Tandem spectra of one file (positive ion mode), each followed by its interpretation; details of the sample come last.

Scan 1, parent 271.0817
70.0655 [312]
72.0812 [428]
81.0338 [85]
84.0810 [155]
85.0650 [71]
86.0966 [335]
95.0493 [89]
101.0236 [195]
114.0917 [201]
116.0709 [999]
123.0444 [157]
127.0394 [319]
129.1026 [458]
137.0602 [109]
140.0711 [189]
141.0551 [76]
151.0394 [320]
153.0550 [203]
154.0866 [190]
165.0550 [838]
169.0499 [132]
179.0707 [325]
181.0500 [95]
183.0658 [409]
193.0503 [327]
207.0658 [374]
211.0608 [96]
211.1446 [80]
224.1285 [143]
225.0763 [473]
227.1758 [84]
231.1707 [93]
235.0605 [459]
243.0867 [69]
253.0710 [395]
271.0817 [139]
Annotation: Precursor loses H2O to 253.0710, 2 H2O to 235.0605, CH2O2 to 225.0763, CH2O2 + H2O to 207.0658. Fragments with one fitting formula: 169.0499 C8H9O4+, 153.0550 C8H9O3+, 141.0551 C7H9O3+, 140.0711 C7H10NO2+, 137.0602 C8H9O2+, 127.0394 C6H7O3+, 123.0444 C7H7O2+, 116.0709 C5H10NO2+, 101.0236 C4H5O3+, 95.0493 C6H7O+, 85.0650 C5H9O+, 84.0810 C5H10N+, 81.0338 C5H5O+, 70.0655 C4H8N+. Often a marker: 84.0810 (lysine or pipecolate immonium), 70.0655 (proline immonium); isomers are possible.

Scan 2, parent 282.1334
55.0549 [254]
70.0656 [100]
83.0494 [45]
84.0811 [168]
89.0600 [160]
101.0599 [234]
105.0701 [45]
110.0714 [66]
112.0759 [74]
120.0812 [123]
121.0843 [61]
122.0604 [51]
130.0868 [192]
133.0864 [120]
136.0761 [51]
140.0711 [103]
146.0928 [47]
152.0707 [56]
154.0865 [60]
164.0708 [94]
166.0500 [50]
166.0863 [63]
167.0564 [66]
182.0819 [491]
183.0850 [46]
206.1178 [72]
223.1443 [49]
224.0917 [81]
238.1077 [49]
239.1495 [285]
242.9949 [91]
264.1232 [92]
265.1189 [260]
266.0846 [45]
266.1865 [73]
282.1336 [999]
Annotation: Precursor loses H2O to 264.1232, C6H10O4 to 136.0761, C6H10O5 to 120.0812. Fragments with one fitting formula: 166.0500 C8H8NO3+, 154.0865 C8H12NO2+, 152.0707 C8H10NO2+, 146.0928 C5H12N3O2+, 140.0711 C7H10NO2+, 136.0761 C8H10NO+, 133.0864 C6H13O3+, 130.0868 C6H12NO2+, 122.0604 C7H8NO+, 120.0812 C8H10N+, 112.0759 C6H10NO+, 110.0714 C5H8N3+, 105.0701 C8H9+, 101.0599 C5H9O2+, 89.0600 C4H9O2+, 84.0811 C5H10N+, 83.0494 C5H7O+, 70.0656 C4H8N+, 55.0549 C4H7+. Often a marker: 133.0864 (polyethylene glycol unit), 120.0812 (phenylalanine immonium), 89.0600 (polyethylene glycol unit); isomers are possible.

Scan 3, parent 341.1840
55.0548 [7] "C4H7+"
70.0656 [23] "C4H8N+"
71.0496 [11] "C4H7O+"
72.0812 [9] "C4H10N+"
84.0811 [40] "C5H10N+"
85.0286 [80] "C4H5O2+"
86.0966 [7] "C5H12N+"
95.0607 [10] "C5H7N2+"
101.0600 [40] "C5H9O2+"
110.0716 [97] "C5H8N3+"
111.0444 [6] "C6H7O2+"
111.0557 [19] "C5H7N2O+"
116.0710 [9] "C5H10NO2+"
118.0866 [27] "C5H12NO2+"
123.0447 [5] "C7H7O2+"
130.0868 [15] "C6H12NO2+"
136.0763 [21] "C8H10NO+"
156.0771 [34] "C6H10N3O2+"
160.0760 [6] "C10H10NO+"
165.0551 [23] "C9H9O3+"
182.0818 [21] "C9H12NO3+"
198.1133 [7] "C10H16NO3+"
200.1037 [29] "C8H14N3O3+"
210.1242 [73] "C10H16N3O2+"
211.1084 [15] "C10H15N2O3+"
213.1239 [6] "C10H17N2O3+"
227.0645 [9]
238.1191 [32] "C11H16N3O3+"
241.1302 [7] "C10H17N4O3+"
295.1660 [8]
296.1976 [33]
323.1732 [29] "C15H23N4O4+"
341.1831 [999] "precursor"
Annotation: C15H25N4O5+; most likely C15H24N4O5 as [M+H]+. No structure assigned.

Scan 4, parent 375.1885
70.0292 [97] "C3H4NO+"
70.0656 [113] "C4H8N+"
72.0812 [124] "C4H10N+"
84.0446 [379] "C4H6NO+"
84.0810 [170] "C5H10N+"
86.0966 [999] "C5H12N+"
87.0555 [366] "C3H7N2O+"
88.0395 [87] "C3H6NO2+"
102.0552 [626] "C4H8NO2+"
116.0709 [88] "C5H10NO2+"
129.0663 [83] "C5H9N2O2+"
129.1027 [49] "C6H13N2O+"
130.0868 [57] "C6H12NO2+"
132.1024 [526] "C6H14NO2+"
157.0611 [184] "C6H9N2O3+"
169.0612 [63] "C7H9N2O3+"
171.0768 [146] "C7H11N2O3+"
181.0612 [345] "C8H9N2O3+"
185.0563 [168] "C7H9N2O4+"
197.1292 [127] "C10H17N2O2+"
198.0881 [122] "C8H12N3O3+"
199.0721 [335] "C8H11N2O4+"
201.1241 [80] "C9H17N2O3+"
209.0563 [95]
216.0983 [632] "C8H14N3O4+"
217.0824 [46] "C8H13N2O5+"
226.0826 [478] "C9H12N3O4+"
227.0667 [94] "C9H11N2O5+"
243.1344 [162] "C11H19N2O4+"
244.0932 [537] "C9H14N3O5+"
277.1188 [135] "C14H17N2O4+"
281.1137 [62] "C13H17N2O5+"
294.1454 [101] "C14H20N3O4+"
341.1350 [94]
357.1775 [93] "C15H25N4O6+"
375.1887 [112] "precursor"
Annotation: Tentatively Asn-Glu-Ile, CCC(C)C(NC(=O)C(CCC(=O)O)NC(=O)C(N)CC(N)=O)C(=O)O or a related isomer (C15H26N4O7, [M+H]+).
Ranked candidates for C15H26N4O7 [M+H]+: Asn-Glu-Ile, CCC(C)C(NC(=O)C(CCC(=O)O)NC(=O)C(N)CC(N)=O)C(=O)O 0.34 | Asn-Glu-Leu, CC(C)CC(NC(=O)C(CCC(=O)O)NC(=O)C(N)CC(N)=O)C(=O)O 0.03 | something else 0.63

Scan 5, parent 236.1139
55.0548 [120] "C4H7+"
82.0654 [29]
83.0494 [34]
89.0599 [775] "C4H9O2+"
93.0700 [24]
100.0759 [83] "C5H10NO+"
101.0600 [424] "C5H9O2+"
102.0633 [32]
108.0446 [26]
118.0866 [793] "C5H12NO2+"
119.0899 [40]
121.0652 [999] "C8H9O+"
121.1015 [22]
122.0685 [95]
132.0813 [29]
133.0864 [320] "C6H13O3+"
137.1079 [229]
138.0555 [64] "C7H8NO2+"
138.1111 [40]
142.0503 [38]
149.0713 [64]
151.0968 [22]
170.9143 [39]
177.1125 [25]
185.9016 [22]
192.0661 [217]
192.1025 [72]
193.0697 [25]
193.1343 [310]
193.9308 [80]
194.0818 [26]
211.9412 [27]
215.9119 [33]
221.0923 [24]
221.1288 [45]
222.1240 [73]
Annotation: Ion formula probably C9H18NO6+.

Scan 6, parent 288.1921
55.0548 [23]
70.0655 [26]
72.0811 [610] "C4H10N+"
73.0845 [26]
81.0338 [35]
84.0810 [138] "C5H10N+"
86.0966 [44] "C5H12N+"
100.0759 [30]
101.0600 [63] "C5H9O2+"
110.0715 [29]
118.0865 [67] "C5H12NO2+"
128.0710 [23]
130.0867 [135] "C6H12NO2+"
140.1075 [63] "C8H14NO+"
143.1183 [999] "C7H15N2O+"
144.1024 [26]
144.1216 [81]
165.0550 [45]
171.1131 [323] "C8H15N2O2+"
172.1165 [30]
178.0979 [53]
183.0657 [21]
185.1290 [48] "C9H17N2O2+"
187.1447 [23]
196.1088 [155]
203.1396 [68] "C9H19N2O3+"
205.1550 [28]
217.1550 [28]
225.0761 [28]
235.0605 [24]
253.0713 [43]
271.0818 [59]
275.1156 [23]
Annotation: Tentatively Ala-Val-Val, CC(N)C(=O)NC(C(=O)NC(C(=O)O)C(C)C)C(C)C or a related isomer (C13H25N3O4, [M+H]+).
Ranked candidates for C13H25N3O4 [M+H]+: Ala-Val-Val, CC(N)C(=O)NC(C(=O)NC(C(=O)O)C(C)C)C(C)C 0.60 | something else 0.40

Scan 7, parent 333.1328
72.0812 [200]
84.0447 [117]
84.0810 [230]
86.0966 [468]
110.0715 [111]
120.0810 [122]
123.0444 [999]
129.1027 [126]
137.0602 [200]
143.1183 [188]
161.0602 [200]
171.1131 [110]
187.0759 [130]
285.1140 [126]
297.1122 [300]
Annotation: Formula candidates: C17H18N4NaO2+ (95% of fragment height). Precursor loses 2 H2O to 297.1122, C6H10O4 to 187.0759. Fragments with one fitting formula: 171.1131 C8H15N2O2+, 143.1183 C7H15N2O+, 137.0602 C8H9O2+, 129.1027 C6H13N2O+, 123.0444 C7H7O2+, 120.0810 C8H10N+, 110.0715 C5H8N3+, 86.0966 C5H12N+, 84.0810 C5H10N+, 84.0447 C4H6NO+, 72.0812 C4H10N+. Often a marker: 86.0966 (leucine or isoleucine immonium), 84.0810 (lysine or pipecolate immonium); isomers are possible.

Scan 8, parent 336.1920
57.0704 [60] "C4H9+"
67.0547 [29] "C5H7+"
70.0655 [20]
72.0812 [46] "C4H10N+"
84.0810 [531] "C5H10N+"
85.0650 [90] "C5H9O+"
85.0844 [31]
86.0966 [72] "C5H12N+"
102.0916 [101] "C5H12NO+"
114.0917 [16]
120.0811 [32] "C8H10N+"
123.0556 [127] "C6H7N2O+"
130.0867 [634] "C6H12NO2+"
131.0900 [43]
150.0588 [27]
159.1131 [168] "C7H15N2O2+"
168.1386 [19]
187.1082 [34] "C8H15N2O3+"
191.0297 [23]
191.1185 [16]
214.1443 [81] "C11H20NO3+"
252.1347 [27] "C12H18N3O3+"
336.1923 [999] "precursor"
Annotation: C17H26N3O4+; most likely C17H25N3O4 as [M+H]+. No structure assigned.

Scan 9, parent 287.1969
57.0704 [53] "C4H9+"
70.0655 [103] "C4H8N+"
72.0811 [622] "C4H10N+"
84.0810 [393] "C5H10N+"
86.0966 [90] "C5H12N+"
101.0600 [21]
110.0716 [113]
116.0709 [124] "C5H10NO2+"
118.0865 [54] "C5H12NO2+"
128.0710 [58] "C6H10NO2+"
130.0867 [436] "C6H12NO2+"
139.1235 [34]
140.1075 [248] "C8H14NO+"
143.1183 [999] "C7H15N2O+"
144.1023 [137] "C7H14NO2+"
144.1217 [31]
165.0549 [38]
171.1132 [308] "C8H15N2O2+"
178.0980 [252]
185.1291 [226] "C9H17N2O2+"
196.1088 [813]
197.1123 [45]
203.1396 [321] "C9H19N2O3+"
208.8836 [142]
226.8940 [31]
228.0661 [21]
236.8782 [52]
253.0711 [24]
264.8732 [116]
271.0816 [34]
287.1968 [562] "precursor"
Annotation: Ion formula probably C14H27N2O4+.

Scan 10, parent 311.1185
56.0500 [39]
70.0655 [153] "C4H8N+"
72.0811 [24]
81.0450 [84] "C4H5N2+"
84.0810 [71] "C5H10N+"
86.0966 [31]
96.0445 [45] "C5H6NO+"
104.0530 [70] "C4H10NS+"
116.0709 [49] "C5H10NO2+"
119.0495 [43] "C8H7O+"
120.0812 [24]
122.0716 [776] "C6H8N3+"
123.0750 [44]
123.0794 [308] "C6H9N3+•"
136.0762 [999] "C8H10NO+"
147.0444 [23]
150.0587 [75] "C5H12NO2S+"
162.0586 [192] "C6H12NO2S+"
164.1062 [26]
169.1339 [90] "C9H17N2O+"
197.1292 [50] "C10H17N2O2+"
207.1134 [49] "C11H15N2O2+"
211.1060 [23]
219.1131 [25]
265.1552 [30]
266.0961 [21]
267.1277 [64] "C12H19N4OS+"
283.1227 [88] "C12H19N4O2S+"
311.1178 [899] "precursor"
Annotation: Ion formula probably C13H19N4O3S+.

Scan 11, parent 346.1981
60.0449 [213] "C2H6NO+"
70.0655 [45] "C4H8N+"
72.0811 [999] "C4H10N+"
74.0604 [114] "C3H8NO+"
84.0446 [173] "C4H6NO+"
84.0810 [143] "C5H10N+"
86.0966 [359] "C5H12N+"
87.0555 [62] "C3H7N2O+"
102.0551 [210] "C4H8NO2+"
116.0709 [78] "C5H10NO2+"
118.0865 [866] "C5H12NO2+"
126.0553 [330] "C6H8NO2+"
129.0662 [72] "C5H9N2O2+"
129.1027 [52] "C6H13N2O+"
130.0867 [50] "C6H12NO2+"
132.1024 [227] "C6H14NO2+"
138.0918 [77] "C8H12NO+"
144.0659 [123] "C6H10NO3+"
154.0501 [307] "C7H8NO3+"
156.1022 [90] "C8H14NO2+"
167.0818 [694] "C8H11N2O2+"
171.0767 [387] "C7H11N2O3+"
183.1133 [771] "C9H15N2O2+"
184.1169 [88]
189.0875 [951] "C7H13N2O4+"
197.1291 [64] "C10H17N2O2+"
201.1240 [679] "C9H17N2O3+"
202.1274 [66]
211.1083 [237] "C10H15N2O3+"
217.0822 [738] "C8H13N2O5+"
229.1185 [124] "C10H17N2O4+"
243.1344 [90] "C11H19N2O4+"
258.1128 [119]
269.1135 [106] "C12H17N2O5+"
283.1290 [125] "C13H19N2O5+"
316.1877 [70] "C14H26N3O5+"
Annotation: Tentatively Glu-Val-Val, CC(C)C(NC(=O)C(NC(=O)C(N)CCC(=O)O)C(C)C)C(=O)O or a related isomer (C15H27N3O6, [M+H]+). Likely class: Polypeptides.
Ranked candidates for C15H27N3O6 [M+H]+: Glu-Val-Val, CC(C)C(NC(=O)C(NC(=O)C(N)CCC(=O)O)C(C)C)C(=O)O 0.58 | something else 0.42

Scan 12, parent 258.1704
58.0657 [782] "C3H8N+"
70.0655 [91] "C4H8N+"
72.0812 [84] "C4H10N+"
81.0702 [67] "C6H9+"
84.0810 [110] "C5H10N+"
86.0967 [149] "C5H12N+"
100.0759 [16]
101.0599 [25]
107.0494 [61] "C7H7O+"
115.0870 [23]
116.0710 [81] "C5H10NO2+"
123.1172 [290] "C9H15+"
129.0663 [25]
132.1024 [50] "C6H14NO2+"
140.1439 [40] "C9H18N+"
152.0571 [433]
153.0605 [22]
158.0927 [88]
168.1023 [45] "C9H14NO2+"
175.1196 [66]
189.1240 [33]
199.1451 [17]
200.1289 [52] "C10H18NO3+"
212.0924 [20]
214.1078 [46] "C10H16NO4+"
224.0922 [58]
242.1504 [49]
258.1704 [999] "precursor"
Annotation: Tentatively 4-oxo-4-(2,2,6,6-tetramethylpiperidin-4-yl)oxybutanoic acid, CC1(C)CC(OC(=O)CCC(=O)O)CC(C)(C)N1 or a related isomer (C13H23NO4, [M+H]+).
Ranked candidates for C13H23NO4 [M+H]+: 4-oxo-4-(2,2,6,6-tetramethylpiperidin-4-yl)oxybutanoic acid, CC1(C)CC(OC(=O)CCC(=O)O)CC(C)(C)N1 0.41 | COC(=O)CC(=O)OC1CC(C)(C)NC(C)(C)C1 0.03 | something else 0.56

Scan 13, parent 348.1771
60.0449 [245] "C2H6NO+"
70.0656 [99] "C4H8N+"
72.0812 [58] "C4H10N+"
74.0604 [80] "C3H8NO+"
84.0446 [72] "C4H6NO+"
84.0810 [118] "C5H10N+"
86.0967 [294] "C5H12N+"
87.0555 [56] "C3H7N2O+"
98.0603 [26]
102.0552 [117] "C4H8NO2+"
105.0661 [21]
110.0716 [33]
116.0710 [75] "C5H10NO2+"
126.0554 [368] "C6H8NO2+"
129.0663 [41] "C5H9N2O2+"
129.1027 [35]
130.0868 [27]
132.1024 [203] "C6H14NO2+"
136.0763 [43] "C8H10NO+"
144.0660 [112] "C6H10NO3+"
153.0663 [29]
154.0503 [325] "C7H8NO3+"
167.0819 [70] "C8H11N2O2+"
171.0768 [344] "C7H11N2O3+"
172.0609 [41] "C7H10NO4+"
173.1290 [85] "C8H17N2O2+"
189.0876 [999] "C7H13N2O4+"
190.0911 [82]
197.1293 [60] "C10H17N2O2+"
201.1242 [37]
217.0823 [740] "C8H13N2O5+"
218.0859 [65]
243.1343 [88] "C11H19N2O4+"
313.0710 [28]
316.1873 [45]
Annotation: Tentatively Ser-Glu-Ile, CCC(C)C(NC(=O)C(CCC(=O)O)NC(=O)C(N)CO)C(=O)O or a related isomer (C14H25N3O7, [M+H]+).
Ranked candidates for C14H25N3O7 [M+H]+: Ser-Glu-Leu, CC(C)CC(NC(=O)C(CCC(=O)O)NC(=O)C(N)CO)C(=O)O 0.24 | Ser-Glu-Ile, CCC(C)C(NC(=O)C(CCC(=O)O)NC(=O)C(N)CO)C(=O)O 0.07 | something else 0.69

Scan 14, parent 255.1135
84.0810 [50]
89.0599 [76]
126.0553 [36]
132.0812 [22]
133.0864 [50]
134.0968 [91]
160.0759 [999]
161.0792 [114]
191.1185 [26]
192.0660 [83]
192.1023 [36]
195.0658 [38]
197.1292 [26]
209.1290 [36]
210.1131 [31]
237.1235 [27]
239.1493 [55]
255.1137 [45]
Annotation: Formula candidates: C15H15N2O2+ (57% of fragment height). Fragments with one fitting formula: 134.0968 C9H12N+, 89.0599 C4H9O2+, 84.0810 C5H10N+.

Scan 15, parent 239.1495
55.0548 [41] "C4H7+"
70.0655 [32]
82.0654 [55]
89.0599 [999] "C4H9O2+"
90.0633 [48]
100.0759 [49]
101.0600 [180] "C5H9O2+"
102.0633 [28]
108.0446 [27]
118.0866 [370]
119.0900 [56]
121.0652 [446] "C8H9O+"
122.0685 [112]
133.0864 [395] "C6H13O3+"
134.0897 [27]
137.1079 [32]
140.0712 [47]
149.0714 [44]
151.0969 [27]
162.0916 [43]
163.0757 [29]
170.9144 [30]
177.1125 [32]
188.9252 [21]
192.0661 [25]
193.0697 [28]
193.1343 [238]
193.9308 [66]
194.0819 [35]
194.1377 [28]
195.1234 [21]
204.1137 [38]
221.1289 [32]
222.1239 [165]
Annotation: Tentatively pentaethylene glycol, OCCOCCOCCOCCOCCO or a related isomer (C10H22O6, [M+H]+).
Ranked candidates for C10H22O6 [M+H]+: pentaethylene glycol, OCCOCCOCCOCCOCCO 0.43 | something else 0.57

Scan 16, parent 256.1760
58.0657 [43]
84.0811 [20]
89.0599 [999] "C4H9O2+"
90.0633 [47]
126.0554 [24]
126.0918 [62]
133.0864 [634] "C6H13O3+"
134.0898 [44]
151.0969 [52] "C6H15O4+"
160.0760 [77]
161.0793 [42]
177.1127 [77] "C8H17O4+"
178.0980 [28]
192.0662 [87]
195.1234 [40] "C8H19O5+"
210.1132 [22]
238.1191 [21]
239.1494 [638] "C10H23O6+"
240.1526 [80]
Annotation: [M+NH4]+ of C10H22O6, probably pentaethylene glycol, OCCOCCOCCOCCOCCO.
Ranked candidates for C10H22O6 [M+NH4]+: pentaethylene glycol, OCCOCCOCCOCCOCCO 0.89 | something else 0.11
